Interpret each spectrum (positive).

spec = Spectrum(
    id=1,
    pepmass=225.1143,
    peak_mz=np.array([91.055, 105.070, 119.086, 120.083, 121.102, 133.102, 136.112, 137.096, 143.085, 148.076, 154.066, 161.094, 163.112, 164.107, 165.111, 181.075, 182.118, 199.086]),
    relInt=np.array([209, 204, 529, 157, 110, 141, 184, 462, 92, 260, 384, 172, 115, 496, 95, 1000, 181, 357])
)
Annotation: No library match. No confident formula. Low-mass fragments fit 163.112 C11H15O+, 154.066 C11H8N+, 136.112 C9H14N+, 133.102 C10H13+, 121.102 C9H13+, 119.086 C9H11+, 105.070 C8H9+. Eluted at 3.4 min.

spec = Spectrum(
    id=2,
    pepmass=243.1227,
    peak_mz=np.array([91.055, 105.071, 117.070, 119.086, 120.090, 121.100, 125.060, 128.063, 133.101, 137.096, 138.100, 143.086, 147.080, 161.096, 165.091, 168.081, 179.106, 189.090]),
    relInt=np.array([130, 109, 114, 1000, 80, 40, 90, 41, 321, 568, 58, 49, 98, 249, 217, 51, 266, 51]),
    assignment=["", "", "C9H9+", "", "", "C9H13+", "C7H9O2+", "", "C10H13+", "C9H13O+", "", "", "C10H11O+", "C11H13O+", "C10H13O2+", "", "C11H15O2+", "C12H13O2+"]
)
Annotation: C12H19O5+; most likely C12H18O5 as [M+H]+. No structure assigned. (p = 0.86). Eluted at 3.5 min.

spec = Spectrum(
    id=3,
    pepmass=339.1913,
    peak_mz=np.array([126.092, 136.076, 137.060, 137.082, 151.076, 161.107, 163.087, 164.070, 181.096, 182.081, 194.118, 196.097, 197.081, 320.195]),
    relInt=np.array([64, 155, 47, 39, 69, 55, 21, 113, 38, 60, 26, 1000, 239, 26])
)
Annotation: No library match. Formula candidates: C17H27N2O5+ (88% of fragment height). Low-mass fragments fit 161.107 C10H13N2+, 136.076 C8H10NO+, 126.092 C7H12NO+. Commonly read as 136.076 (tyrosine immonium), though other structures fit. Eluted at 3.6 min.

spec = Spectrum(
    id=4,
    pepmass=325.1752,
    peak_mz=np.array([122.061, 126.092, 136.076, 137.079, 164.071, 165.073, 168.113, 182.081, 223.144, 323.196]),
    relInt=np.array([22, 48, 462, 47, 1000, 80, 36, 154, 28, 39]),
    assignment=["", "C7H12NO+", "C8H10NO+", "", "C9H10NO2+", "", "", "C9H12NO3+", "", ""]
)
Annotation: Best ion formula, uncertain: C16H25N2O5+. The call may need more than this one scan. (p = 0.69). Eluted at 3.6 min.

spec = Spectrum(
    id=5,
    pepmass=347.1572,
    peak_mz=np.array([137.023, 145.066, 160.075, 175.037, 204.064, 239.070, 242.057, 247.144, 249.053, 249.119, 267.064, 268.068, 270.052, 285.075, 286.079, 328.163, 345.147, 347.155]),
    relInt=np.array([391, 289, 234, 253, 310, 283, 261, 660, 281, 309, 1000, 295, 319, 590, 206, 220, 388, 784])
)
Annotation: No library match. No confident formula. Eluted at 3.6 min.

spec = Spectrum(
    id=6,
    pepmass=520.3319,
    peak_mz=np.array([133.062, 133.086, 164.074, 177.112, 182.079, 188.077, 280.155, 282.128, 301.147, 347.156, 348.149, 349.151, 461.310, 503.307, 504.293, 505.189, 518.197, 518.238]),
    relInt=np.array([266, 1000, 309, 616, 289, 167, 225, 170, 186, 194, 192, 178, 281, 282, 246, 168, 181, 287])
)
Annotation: Best ion formula, uncertain: C22H50NO12+. Eluted at 3.7 min.

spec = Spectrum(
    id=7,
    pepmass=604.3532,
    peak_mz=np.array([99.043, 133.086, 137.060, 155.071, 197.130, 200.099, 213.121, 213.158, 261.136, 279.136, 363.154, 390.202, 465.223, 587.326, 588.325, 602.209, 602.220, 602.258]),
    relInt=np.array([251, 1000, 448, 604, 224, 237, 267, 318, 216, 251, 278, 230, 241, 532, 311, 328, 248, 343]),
    assignment=["C5H7O2+", "C6H13O3+", "C8H9O2+", "C8H11O3+", "", "", "", "", "C15H19NO3+•", "C19H19O2+", "", "", "", "C26H51O14+", "C25H50NO14+", "", "", ""]
)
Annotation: Best ion formula, uncertain: C26H54NO14+. This scan alone may not settle the call. (p = 0.75). Eluted at 3.8 min.

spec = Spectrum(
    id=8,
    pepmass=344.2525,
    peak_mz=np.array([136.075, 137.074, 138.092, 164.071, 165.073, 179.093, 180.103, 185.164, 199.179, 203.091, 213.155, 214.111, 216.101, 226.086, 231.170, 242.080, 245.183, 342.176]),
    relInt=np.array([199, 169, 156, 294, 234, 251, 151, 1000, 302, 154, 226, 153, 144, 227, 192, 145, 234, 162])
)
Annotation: Best ion formula, uncertain: C17H34N3O4+. This scan alone may not settle the call. Eluted at 3.8 min.

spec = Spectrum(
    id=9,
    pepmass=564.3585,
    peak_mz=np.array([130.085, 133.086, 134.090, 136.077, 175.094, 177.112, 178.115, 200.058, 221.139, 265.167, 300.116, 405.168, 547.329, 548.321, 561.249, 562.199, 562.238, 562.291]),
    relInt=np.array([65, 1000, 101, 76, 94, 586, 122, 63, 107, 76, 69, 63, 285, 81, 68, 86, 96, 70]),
    assignment=["", "C6H13O3+ from *CCOCCOCCO", "", "", "", "C8H17O4+ from *CCOCCOCCOCCO", "", "", "C10H21O5+ from *CCOCCOCCOCCOCCO", "", "", "", "C24H51O13+", "", "", "", "", ""]
)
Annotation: [M+NH4]+ of C24H50O13, probably dodecaethylene glycol, OCCOCCOCCOCCOCCOCCOCCOCCOCCOCCOCCOCCO. Class: Organooxygen compounds. (p = 0.82). Eluted at 3.8 min.
Structure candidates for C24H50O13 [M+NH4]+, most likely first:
- dodecaethylene glycol, OCCOCCOCCOCCOCCOCCOCCOCCOCCOCCOCCOCCO (82%)
- other (18%)

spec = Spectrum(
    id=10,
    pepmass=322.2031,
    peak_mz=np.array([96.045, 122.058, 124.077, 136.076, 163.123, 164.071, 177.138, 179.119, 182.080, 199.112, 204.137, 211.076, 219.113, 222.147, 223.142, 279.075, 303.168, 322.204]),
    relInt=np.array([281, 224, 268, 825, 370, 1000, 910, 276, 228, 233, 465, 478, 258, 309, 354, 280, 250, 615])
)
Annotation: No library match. No confident formula. Low-mass fragments fit 163.123 C10H15N2+. Eluted at 3.8 min.

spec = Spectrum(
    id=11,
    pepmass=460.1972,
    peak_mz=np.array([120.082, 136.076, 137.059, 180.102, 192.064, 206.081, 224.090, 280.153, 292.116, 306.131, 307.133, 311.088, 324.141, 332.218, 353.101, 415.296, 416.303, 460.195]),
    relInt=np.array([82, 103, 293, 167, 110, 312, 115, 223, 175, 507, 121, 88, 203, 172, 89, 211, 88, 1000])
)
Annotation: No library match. No confident formula. Low-mass fragments fit 136.076 C8H10NO+. Commonly read as 136.076 (tyrosine immonium), though other structures fit. Eluted at 3.8 min.

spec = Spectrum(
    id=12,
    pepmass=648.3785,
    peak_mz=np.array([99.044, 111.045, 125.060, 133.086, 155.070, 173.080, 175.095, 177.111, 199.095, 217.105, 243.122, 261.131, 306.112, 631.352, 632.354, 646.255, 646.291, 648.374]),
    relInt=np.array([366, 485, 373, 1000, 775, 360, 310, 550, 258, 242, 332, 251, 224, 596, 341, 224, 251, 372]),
    assignment=["C5H7O2+", "", "C7H9O2+", "C6H13O3+", "C8H11O3+", "C8H13O4+", "", "C8H17O4+", "C10H15O4+", "", "C12H19O5+", "", "C19H16NO3+", "C28H55O15+", "", "", "", "C28H58NO15+ (precursor)"]
)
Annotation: Composition C28H58NO15+; not identified further. This scan alone may not settle the call. (p = 0.94). Eluted at 3.9 min.

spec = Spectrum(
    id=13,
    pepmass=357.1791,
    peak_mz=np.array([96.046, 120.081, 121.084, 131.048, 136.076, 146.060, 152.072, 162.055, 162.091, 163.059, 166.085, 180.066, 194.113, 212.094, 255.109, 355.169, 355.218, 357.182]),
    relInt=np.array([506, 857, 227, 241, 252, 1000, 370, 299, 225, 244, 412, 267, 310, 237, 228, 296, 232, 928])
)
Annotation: Best ion formula, uncertain: C20H25N2O4+. Eluted at 3.9 min.

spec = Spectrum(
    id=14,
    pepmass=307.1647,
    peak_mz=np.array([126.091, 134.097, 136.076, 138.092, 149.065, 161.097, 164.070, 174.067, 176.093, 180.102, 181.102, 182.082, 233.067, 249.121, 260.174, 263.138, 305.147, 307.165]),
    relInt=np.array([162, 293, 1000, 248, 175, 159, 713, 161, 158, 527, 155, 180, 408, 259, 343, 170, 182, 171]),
    assignment=["C7H12NO+", "C9H12N+", "C8H10NO+", "C8H12NO+", "", "", "C9H10NO2+", "C11H10O2+•", "", "C10H14NO2+", "", "", "C12H11NO4+•", "", "", "C14H19N2O3+", "", "C16H23N2O4+ (precursor)"]
)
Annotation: Best ion formula, uncertain: C16H23N2O4+. This scan alone may not settle the call. (p = 0.79). Eluted at 3.9 min.

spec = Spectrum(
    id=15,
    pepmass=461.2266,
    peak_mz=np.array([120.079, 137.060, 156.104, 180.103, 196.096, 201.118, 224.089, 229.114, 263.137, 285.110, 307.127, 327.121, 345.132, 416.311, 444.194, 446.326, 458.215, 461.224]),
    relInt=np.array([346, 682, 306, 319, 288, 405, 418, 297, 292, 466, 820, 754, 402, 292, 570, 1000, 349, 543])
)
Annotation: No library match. No confident formula. Low-mass fragments fit 137.060 C8H9O2+. Eluted at 3.9 min.

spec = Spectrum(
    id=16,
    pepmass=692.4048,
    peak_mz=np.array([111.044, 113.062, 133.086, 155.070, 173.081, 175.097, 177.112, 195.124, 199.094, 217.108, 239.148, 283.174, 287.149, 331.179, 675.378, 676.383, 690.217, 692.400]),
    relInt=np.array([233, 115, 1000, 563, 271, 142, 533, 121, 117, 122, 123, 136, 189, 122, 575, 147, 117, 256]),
    assignment=["C6H7O2+", "", "C6H13O3+", "C8H11O3+", "C8H13O4+", "C8H15O4+", "C8H17O4+", "", "", "C10H17O5+", "C10H23O6+", "C12H27O7+", "C14H23O6+", "C19H25NO4+•", "C30H59O16+", "", "", "C30H62NO16+ (precursor)"]
)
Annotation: Best ion formula, uncertain: C30H62NO16+. (p = 0.52). Eluted at 4.0 min.

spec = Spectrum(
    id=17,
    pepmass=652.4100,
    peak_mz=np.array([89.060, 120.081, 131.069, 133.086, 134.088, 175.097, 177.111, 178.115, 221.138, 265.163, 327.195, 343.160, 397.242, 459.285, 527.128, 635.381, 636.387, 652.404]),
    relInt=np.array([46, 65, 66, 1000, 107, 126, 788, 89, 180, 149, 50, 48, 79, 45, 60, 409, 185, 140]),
    assignment=["C4H9O2+ from *CCOCCO", "", "C6H11O3+", "C6H13O3+ from *CCOCCOCCO", "", "C8H15O4+", "C8H17O4+ from *CCOCCOCCOCCO", "", "C10H21O5+ from *CCOCCOCCOCCOCCO", "C12H25O6+ from *CCOCCOCCOCCOCCOCCO", "C21H27O3+", "C13H27O10+", "", "", "", "C28H59O15+", "", "C28H62NO15+ (precursor)"]
)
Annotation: [M+NH4]+ of C28H58O15, probably HO-PEG14-OH, OCCOCCOCCOCCOCCOCCOCCOCCOCCOCCOCCOCCOCCOCCO. Class: Organooxygen compounds. (p = 0.82). Eluted at 4.0 min.
Structure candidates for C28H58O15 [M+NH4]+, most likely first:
- HO-PEG14-OH, OCCOCCOCCOCCOCCOCCOCCOCCOCCOCCOCCOCCOCCOCCO (82%)
- other (18%)

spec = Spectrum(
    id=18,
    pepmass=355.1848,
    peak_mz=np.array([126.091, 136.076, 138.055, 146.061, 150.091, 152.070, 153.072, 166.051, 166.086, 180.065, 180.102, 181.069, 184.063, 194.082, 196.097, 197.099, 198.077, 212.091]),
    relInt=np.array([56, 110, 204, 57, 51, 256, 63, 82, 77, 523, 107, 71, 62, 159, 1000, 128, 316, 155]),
    assignment=["C7H12NO+", "C8H10NO+", "C7H8NO2+", "", "C9H12NO+", "C8H10NO2+", "", "", "C9H12NO2+", "C9H10NO3+", "C10H14NO2+", "", "", "C10H12NO3+", "C10H14NO3+", "", "C9H12NO4+", "C10H14NO4+"]
)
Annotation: C17H27N2O6+; most likely C17H26N2O6 as [M+H]+. No structure assigned. This scan alone may not settle the call. (p = 0.74). Eluted at 4.0 min.

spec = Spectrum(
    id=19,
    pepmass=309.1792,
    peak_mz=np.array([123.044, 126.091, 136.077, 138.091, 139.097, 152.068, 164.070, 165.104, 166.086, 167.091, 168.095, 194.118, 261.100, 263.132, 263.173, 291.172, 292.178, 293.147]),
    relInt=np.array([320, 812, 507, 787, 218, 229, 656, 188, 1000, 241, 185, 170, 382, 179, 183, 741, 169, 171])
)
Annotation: Composition C16H25N2O4+; not identified further. Eluted at 4.0 min.

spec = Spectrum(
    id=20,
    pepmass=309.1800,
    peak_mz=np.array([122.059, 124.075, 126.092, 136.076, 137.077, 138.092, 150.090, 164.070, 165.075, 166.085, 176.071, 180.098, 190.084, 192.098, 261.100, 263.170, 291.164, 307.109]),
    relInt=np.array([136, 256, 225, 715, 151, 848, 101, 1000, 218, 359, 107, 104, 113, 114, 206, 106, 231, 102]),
    assignment=["C7H8NO+", "C7H10NO+", "C7H12NO+", "C8H10NO+", "", "C8H12NO+", "", "C9H10NO2+", "", "", "C10H10NO2+", "", "", "", "", "", "", ""]
)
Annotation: C16H25N2O4+; most likely C16H24N2O4 as [M+H]+. No structure assigned. This scan alone may not settle the call. (p = 0.77). Eluted at 4.1 min.

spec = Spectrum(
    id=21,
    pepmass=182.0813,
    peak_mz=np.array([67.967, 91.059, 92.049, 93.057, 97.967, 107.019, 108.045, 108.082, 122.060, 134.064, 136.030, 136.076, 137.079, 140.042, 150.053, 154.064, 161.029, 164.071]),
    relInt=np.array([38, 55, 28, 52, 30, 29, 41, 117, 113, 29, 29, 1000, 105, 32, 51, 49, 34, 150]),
    assignment=["", "", "", "", "", "", "", "", "C7H8NO+", "", "", "C8H10NO+", "", "", "", "", "", "C9H10NO2+"]
)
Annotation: C9H12NO3+; most likely C9H11NO3 as [M+H]+. No structure assigned. (p = 0.86). Eluted at 4.1 min.

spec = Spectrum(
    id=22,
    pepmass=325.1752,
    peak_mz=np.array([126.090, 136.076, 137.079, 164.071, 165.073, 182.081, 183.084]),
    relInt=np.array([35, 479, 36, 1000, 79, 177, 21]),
    assignment=["", "C8H10NO+", "", "C9H10NO2+", "", "C9H12NO3+", ""]
)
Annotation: Best ion formula, uncertain: C16H25N2O5+. This scan alone may not settle the call. (p = 0.68). Eluted at 4.1 min.

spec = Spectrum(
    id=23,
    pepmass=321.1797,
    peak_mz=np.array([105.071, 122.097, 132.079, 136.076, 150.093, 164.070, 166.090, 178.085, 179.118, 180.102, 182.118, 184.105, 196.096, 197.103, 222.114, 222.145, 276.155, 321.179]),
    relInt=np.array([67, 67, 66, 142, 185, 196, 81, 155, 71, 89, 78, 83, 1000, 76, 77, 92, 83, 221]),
    assignment=["", "C8H12N+", "", "C8H10NO+", "", "C9H10NO2+", "", "", "C10H15N2O+", "C10H14NO2+", "C10H16NO2+", "", "C10H14NO3+", "", "", "", "", "C17H25N2O4+ (precursor)"]
)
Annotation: C17H25N2O4+; most likely C17H24N2O4 as [M+H]+. No structure assigned. (p = 0.73). Eluted at 4.1 min.

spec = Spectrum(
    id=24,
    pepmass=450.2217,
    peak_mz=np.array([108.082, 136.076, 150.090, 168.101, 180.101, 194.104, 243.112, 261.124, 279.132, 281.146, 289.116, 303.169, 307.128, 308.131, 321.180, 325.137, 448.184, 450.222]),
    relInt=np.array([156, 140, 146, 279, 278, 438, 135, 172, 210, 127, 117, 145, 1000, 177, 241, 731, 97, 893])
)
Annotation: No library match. No confident formula. Mass differences fit C5H7NO3 to 321.180. Low-mass fragments fit 136.076 C8H10NO+. Eluted at 4.1 min.

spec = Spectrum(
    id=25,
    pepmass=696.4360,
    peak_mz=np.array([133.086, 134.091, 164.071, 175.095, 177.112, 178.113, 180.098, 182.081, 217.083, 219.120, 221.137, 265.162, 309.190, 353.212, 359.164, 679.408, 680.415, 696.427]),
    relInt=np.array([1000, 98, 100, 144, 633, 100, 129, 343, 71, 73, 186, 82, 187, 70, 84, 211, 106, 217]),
    assignment=["C6H13O3+", "", "C9H10NO2+", "", "C8H17O4+", "", "", "C9H12NO3+", "", "", "", "", "C14H29O7+", "C23H29O3+", "C24H23O3+", "C30H63O16+", "", ""]
)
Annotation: Composition C30H66NO16+; not identified further. This scan alone may not settle the call. (p = 0.91). Eluted at 4.2 min.

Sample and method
Source: Homo sapiens
Instrument: maXis
Preparation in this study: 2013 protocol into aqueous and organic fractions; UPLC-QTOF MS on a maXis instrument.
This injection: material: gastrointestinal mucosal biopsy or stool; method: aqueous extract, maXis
Data set: Human dataset
Accession: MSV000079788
